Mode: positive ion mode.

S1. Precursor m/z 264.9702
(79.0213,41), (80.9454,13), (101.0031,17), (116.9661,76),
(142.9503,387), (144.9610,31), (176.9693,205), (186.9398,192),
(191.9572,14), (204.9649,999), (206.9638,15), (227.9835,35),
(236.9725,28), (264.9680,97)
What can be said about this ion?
Reads as inorganic or metal-containing ion. Estimated probability 0.80. Eluted at 22 s.

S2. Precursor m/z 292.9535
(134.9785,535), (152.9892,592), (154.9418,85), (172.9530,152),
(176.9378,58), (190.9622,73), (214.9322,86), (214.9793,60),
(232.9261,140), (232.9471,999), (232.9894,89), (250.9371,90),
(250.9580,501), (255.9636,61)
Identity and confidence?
Reads as inorganic or metal-containing ion. Estimated probability 0.80. Eluted at 23 s.

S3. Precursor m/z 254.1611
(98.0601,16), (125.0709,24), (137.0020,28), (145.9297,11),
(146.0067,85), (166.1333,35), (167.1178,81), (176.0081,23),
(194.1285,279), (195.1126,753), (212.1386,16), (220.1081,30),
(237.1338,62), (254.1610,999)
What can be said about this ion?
Tentatively Verpacamide A, NC(N)=NCCCC1NC(=O)C2CCCN2C1=O or a related isomer (C11H19N5O2, [M+H]+). Estimated probability 0.60. Eluted at 23 s.
Possible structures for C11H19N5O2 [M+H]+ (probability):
Verpacamide A, NC(N)=NCCCC1NC(=O)C2CCCN2C1=O, p=0.60
something else, p=0.40

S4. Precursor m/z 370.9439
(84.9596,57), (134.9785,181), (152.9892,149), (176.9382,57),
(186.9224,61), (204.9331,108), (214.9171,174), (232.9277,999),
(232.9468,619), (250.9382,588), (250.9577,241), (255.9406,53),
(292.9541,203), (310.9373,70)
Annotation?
Reads as inorganic or metal-containing ion. Estimated probability 0.80. Eluted at 25 s.

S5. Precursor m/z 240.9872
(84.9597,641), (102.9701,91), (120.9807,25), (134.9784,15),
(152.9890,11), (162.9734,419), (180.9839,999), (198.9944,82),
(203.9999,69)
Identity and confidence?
Reads as inorganic or metal-containing ion. A better scan would help confirm this. Estimated probability 0.78. Eluted at 25 s.

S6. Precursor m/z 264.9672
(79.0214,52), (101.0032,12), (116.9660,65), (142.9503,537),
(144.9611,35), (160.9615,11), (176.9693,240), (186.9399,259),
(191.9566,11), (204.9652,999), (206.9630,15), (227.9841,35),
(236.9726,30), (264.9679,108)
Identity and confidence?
Reads as inorganic or metal-containing ion. Estimated probability 0.80. Eluted at 27 s.

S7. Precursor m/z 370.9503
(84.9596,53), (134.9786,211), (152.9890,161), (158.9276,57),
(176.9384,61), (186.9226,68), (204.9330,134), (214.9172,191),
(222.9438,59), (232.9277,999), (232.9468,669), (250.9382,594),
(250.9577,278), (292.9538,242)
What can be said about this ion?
Reads as inorganic or metal-containing ion. Estimated probability 0.80. Eluted at 28 s.

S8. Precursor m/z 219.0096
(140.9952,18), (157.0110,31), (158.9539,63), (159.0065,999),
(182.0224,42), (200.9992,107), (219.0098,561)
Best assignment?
Precursor loses H2O to 200.9992. Tentative formulas, best first: C6H8ClN4OS+, score 0.27. Eluted at 32 s.

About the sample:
Instrument: Q Exactive
Material: NIH natural product standard mixture
Treatment: post-column water (control)
Data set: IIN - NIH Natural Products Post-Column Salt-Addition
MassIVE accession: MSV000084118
